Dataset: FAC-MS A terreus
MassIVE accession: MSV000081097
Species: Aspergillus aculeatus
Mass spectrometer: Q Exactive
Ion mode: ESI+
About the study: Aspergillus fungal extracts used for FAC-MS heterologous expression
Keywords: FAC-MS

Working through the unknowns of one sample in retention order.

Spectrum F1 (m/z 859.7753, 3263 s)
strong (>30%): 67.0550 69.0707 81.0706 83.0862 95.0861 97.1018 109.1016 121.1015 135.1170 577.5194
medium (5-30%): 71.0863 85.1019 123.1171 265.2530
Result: By mass alone: 123.1171 C9H15+, 121.1015 C9H13+, 109.1016 C8H13+, 97.1018 C7H13+, 95.0861 C7H11+, 85.1019 C6H13+, 83.0862 C6H11+, 81.0706 C6H9+, 71.0863 C5H11+, 69.0707 C5H9+, 67.0550 C5H7+.

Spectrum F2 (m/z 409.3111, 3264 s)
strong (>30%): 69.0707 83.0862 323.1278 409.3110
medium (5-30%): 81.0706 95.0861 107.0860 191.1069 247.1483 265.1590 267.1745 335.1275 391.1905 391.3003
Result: By mass alone: 107.0860 C8H11+, 95.0861 C7H11+, 83.0862 C6H11+, 81.0706 C6H9+, 69.0707 C5H9+.

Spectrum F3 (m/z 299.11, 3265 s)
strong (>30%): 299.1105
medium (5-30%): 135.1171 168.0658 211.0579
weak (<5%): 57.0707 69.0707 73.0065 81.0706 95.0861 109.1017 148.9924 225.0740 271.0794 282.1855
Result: By mass alone: 109.1017 C8H13+, 95.0861 C7H11+, 81.0706 C6H9+, 69.0707 C5H9+, 57.0707 C4H9+.

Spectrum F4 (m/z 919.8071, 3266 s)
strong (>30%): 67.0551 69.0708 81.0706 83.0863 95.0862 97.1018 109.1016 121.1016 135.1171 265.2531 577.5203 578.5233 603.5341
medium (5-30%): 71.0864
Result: By mass alone: 121.1016 C9H13+, 109.1016 C8H13+, 97.1018 C7H13+, 95.0862 C7H11+, 83.0863 C6H11+, 81.0706 C6H9+, 71.0864 C5H11+, 69.0708 C5H9+, 67.0551 C5H7+.

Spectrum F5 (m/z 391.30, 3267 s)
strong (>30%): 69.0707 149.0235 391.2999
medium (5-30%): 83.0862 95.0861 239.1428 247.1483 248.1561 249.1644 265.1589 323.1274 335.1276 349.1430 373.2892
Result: By mass alone: 95.0861 C7H11+, 83.0862 C6H11+, 69.0707 C5H9+.

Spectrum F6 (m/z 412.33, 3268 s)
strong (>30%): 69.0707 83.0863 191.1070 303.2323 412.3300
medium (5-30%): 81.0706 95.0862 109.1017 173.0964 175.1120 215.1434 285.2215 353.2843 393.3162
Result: By mass alone: 109.1017 C8H13+, 95.0862 C7H11+, 83.0863 C6H11+, 81.0706 C6H9+, 69.0707 C5H9+.

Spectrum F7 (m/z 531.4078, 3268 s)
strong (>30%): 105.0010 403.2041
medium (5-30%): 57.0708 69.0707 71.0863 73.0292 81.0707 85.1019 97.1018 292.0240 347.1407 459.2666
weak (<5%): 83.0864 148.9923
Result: By mass alone: 97.1018 C7H13+, 85.1019 C6H13+, 81.0707 C6H9+, 73.0292 C3H5O2+, 71.0863 C5H11+, 69.0707 C5H9+, 57.0708 C4H9+.

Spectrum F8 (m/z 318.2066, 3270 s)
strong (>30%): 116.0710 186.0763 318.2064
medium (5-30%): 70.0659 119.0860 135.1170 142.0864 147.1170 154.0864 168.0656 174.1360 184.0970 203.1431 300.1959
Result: By mass alone: 147.1170 C11H15+, 119.0860 C9H11+, 116.0710 C5H10NO2+, 70.0659 C4H8N+.

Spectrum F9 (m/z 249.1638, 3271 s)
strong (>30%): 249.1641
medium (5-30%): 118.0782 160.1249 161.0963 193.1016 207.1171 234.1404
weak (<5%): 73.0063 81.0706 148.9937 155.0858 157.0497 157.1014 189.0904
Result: By mass alone: 157.1014 C12H13+, 155.0858 C12H11+, 81.0706 C6H9+.

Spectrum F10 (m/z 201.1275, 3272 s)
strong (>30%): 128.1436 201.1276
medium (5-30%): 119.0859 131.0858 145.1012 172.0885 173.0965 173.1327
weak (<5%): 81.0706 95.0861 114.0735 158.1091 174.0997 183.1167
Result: By mass alone: 173.1327 C13H17+, 145.1012 C11H13+, 131.0858 C10H11+, 128.1436 C8H18N+, 119.0859 C9H11+.

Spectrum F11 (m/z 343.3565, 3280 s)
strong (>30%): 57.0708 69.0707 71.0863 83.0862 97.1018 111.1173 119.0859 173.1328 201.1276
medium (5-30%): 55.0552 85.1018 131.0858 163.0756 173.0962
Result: By mass alone: 131.0858 C10H11+, 119.0859 C9H11+, 111.1173 C8H15+, 97.1018 C7H13+, 85.1018 C6H13+, 83.0862 C6H11+, 71.0863 C5H11+, 69.0707 C5H9+, 57.0708 C4H9+, 55.0552 C4H7+.

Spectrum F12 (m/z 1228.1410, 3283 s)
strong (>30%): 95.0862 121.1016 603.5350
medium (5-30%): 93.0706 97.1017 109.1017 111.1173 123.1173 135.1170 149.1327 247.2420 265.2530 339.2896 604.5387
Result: By mass alone: 123.1173 C9H15+, 121.1016 C9H13+, 111.1173 C8H15+, 109.1017 C8H13+, 97.1017 C7H13+, 95.0862 C7H11+, 93.0706 C7H9+.

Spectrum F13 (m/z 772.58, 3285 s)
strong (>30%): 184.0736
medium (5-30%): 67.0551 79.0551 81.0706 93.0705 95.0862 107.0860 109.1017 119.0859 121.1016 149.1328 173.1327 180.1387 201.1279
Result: By mass alone: 173.1327 C13H17+, 121.1016 C9H13+, 119.0859 C9H11+, 109.1017 C8H13+, 107.0860 C8H11+, 95.0862 C7H11+, 93.0705 C7H9+, 81.0706 C6H9+, 79.0551 C6H7+, 67.0551 C5H7+.

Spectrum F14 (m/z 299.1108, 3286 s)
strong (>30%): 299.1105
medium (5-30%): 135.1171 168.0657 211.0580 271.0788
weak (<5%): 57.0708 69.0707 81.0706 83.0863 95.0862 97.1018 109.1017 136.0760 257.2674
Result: By mass alone: 136.0760 C8H10NO+, 109.1017 C8H13+, 97.1018 C7H13+, 95.0862 C7H11+, 83.0863 C6H11+, 81.0706 C6H9+, 69.0707 C5H9+, 57.0708 C4H9+.

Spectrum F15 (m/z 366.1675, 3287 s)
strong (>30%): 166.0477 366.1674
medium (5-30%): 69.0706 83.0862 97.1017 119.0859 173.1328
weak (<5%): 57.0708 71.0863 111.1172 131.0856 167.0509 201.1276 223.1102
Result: By mass alone: 173.1328 C13H17+, 119.0859 C9H11+, 97.1017 C7H13+, 83.0862 C6H11+, 69.0706 C5H9+.

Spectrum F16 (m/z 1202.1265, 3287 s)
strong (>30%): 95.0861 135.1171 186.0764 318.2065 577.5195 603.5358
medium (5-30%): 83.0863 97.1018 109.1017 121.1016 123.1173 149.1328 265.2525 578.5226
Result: By mass alone: 123.1173 C9H15+, 121.1016 C9H13+, 109.1017 C8H13+, 97.1018 C7H13+, 95.0861 C7H11+, 83.0863 C6H11+.

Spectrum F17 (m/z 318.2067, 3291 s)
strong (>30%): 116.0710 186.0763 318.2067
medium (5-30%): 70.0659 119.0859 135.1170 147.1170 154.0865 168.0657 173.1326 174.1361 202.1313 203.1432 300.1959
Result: By mass alone: 173.1326 C13H17+, 147.1170 C11H15+, 119.0859 C9H11+, 116.0710 C5H10NO2+, 70.0659 C4H8N+.

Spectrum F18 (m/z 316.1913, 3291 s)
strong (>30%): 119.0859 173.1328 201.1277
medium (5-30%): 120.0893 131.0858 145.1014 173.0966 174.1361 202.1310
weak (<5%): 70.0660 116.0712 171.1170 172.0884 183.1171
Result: By mass alone: 173.1328 C13H17+, 145.1014 C11H13+, 131.0858 C10H11+, 119.0859 C9H11+.

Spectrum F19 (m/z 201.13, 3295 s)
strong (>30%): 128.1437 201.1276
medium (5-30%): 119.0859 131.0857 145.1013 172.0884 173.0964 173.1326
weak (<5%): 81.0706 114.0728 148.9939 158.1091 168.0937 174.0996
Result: By mass alone: 128.1437 C8H18N+.

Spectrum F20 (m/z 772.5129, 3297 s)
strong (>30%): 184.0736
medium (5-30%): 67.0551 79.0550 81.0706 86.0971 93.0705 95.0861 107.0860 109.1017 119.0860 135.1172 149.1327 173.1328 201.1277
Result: By mass alone: 173.1328 C13H17+, 119.0860 C9H11+, 109.1017 C8H13+, 107.0860 C8H11+, 95.0861 C7H11+, 93.0705 C7H9+, 86.0971 C5H12N+, 81.0706 C6H9+, 79.0550 C6H7+, 67.0551 C5H7+.

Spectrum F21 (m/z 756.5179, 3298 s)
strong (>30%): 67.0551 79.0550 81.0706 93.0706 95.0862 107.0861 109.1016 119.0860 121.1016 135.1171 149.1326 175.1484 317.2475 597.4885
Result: By mass alone: 121.1016 C9H13+, 119.0860 C9H11+, 109.1016 C8H13+, 107.0861 C8H11+, 95.0862 C7H11+, 93.0706 C7H9+, 81.0706 C6H9+, 79.0550 C6H7+, 67.0551 C5H7+.

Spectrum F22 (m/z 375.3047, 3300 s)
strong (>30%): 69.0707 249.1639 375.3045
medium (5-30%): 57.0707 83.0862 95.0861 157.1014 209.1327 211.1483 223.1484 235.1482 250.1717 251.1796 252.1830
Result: By mass alone: 157.1014 C12H13+, 95.0861 C7H11+, 83.0862 C6H11+, 69.0707 C5H9+, 57.0707 C4H9+.

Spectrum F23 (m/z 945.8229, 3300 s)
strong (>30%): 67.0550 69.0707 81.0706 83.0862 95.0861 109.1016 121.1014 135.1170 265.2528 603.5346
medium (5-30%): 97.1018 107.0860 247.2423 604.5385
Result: By mass alone: 121.1014 C9H13+, 109.1016 C8H13+, 107.0860 C8H11+, 97.1018 C7H13+, 95.0861 C7H11+, 83.0862 C6H11+, 81.0706 C6H9+, 69.0707 C5H9+, 67.0550 C5H7+.

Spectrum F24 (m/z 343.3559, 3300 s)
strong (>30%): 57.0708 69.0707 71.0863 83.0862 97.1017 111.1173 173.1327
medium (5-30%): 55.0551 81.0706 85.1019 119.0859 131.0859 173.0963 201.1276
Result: By mass alone: 131.0859 C10H11+, 119.0859 C9H11+, 111.1173 C8H15+, 97.1017 C7H13+, 85.1019 C6H13+, 83.0862 C6H11+, 81.0706 C6H9+, 71.0863 C5H11+, 69.0707 C5H9+, 57.0708 C4H9+, 55.0551 C4H7+.

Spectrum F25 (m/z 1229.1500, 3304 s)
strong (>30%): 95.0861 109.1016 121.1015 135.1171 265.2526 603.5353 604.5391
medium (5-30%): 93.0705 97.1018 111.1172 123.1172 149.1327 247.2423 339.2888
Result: By mass alone: 123.1172 C9H15+, 121.1015 C9H13+, 111.1172 C8H15+, 109.1016 C8H13+, 97.1018 C7H13+, 95.0861 C7H11+, 93.0705 C7H9+.

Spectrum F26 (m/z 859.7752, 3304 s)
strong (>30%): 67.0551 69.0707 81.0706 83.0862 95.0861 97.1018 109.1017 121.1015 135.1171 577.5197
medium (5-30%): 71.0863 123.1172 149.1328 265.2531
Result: By mass alone: 123.1172 C9H15+, 121.1015 C9H13+, 109.1017 C8H13+, 97.1018 C7H13+, 95.0861 C7H11+, 83.0862 C6H11+, 81.0706 C6H9+, 71.0863 C5H11+, 69.0707 C5H9+, 67.0551 C5H7+.

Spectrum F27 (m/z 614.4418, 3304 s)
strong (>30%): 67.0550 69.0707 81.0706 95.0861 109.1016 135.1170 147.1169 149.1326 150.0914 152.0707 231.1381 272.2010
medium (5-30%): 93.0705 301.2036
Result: By mass alone: 147.1169 C11H15+, 109.1016 C8H13+, 95.0861 C7H11+, 93.0705 C7H9+, 81.0706 C6H9+, 69.0707 C5H9+, 67.0550 C5H7+.

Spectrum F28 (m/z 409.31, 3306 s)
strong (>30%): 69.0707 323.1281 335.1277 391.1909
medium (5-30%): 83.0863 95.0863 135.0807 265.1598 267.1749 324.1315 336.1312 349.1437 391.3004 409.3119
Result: By mass alone: 95.0863 C7H11+, 83.0863 C6H11+, 69.0707 C5H9+.

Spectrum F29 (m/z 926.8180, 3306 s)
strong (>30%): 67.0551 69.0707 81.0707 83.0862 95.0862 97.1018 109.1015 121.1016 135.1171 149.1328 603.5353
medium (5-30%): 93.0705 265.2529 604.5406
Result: By mass alone: 121.1016 C9H13+, 109.1015 C8H13+, 97.1018 C7H13+, 95.0862 C7H11+, 93.0705 C7H9+, 83.0862 C6H11+, 81.0707 C6H9+, 69.0707 C5H9+, 67.0551 C5H7+.
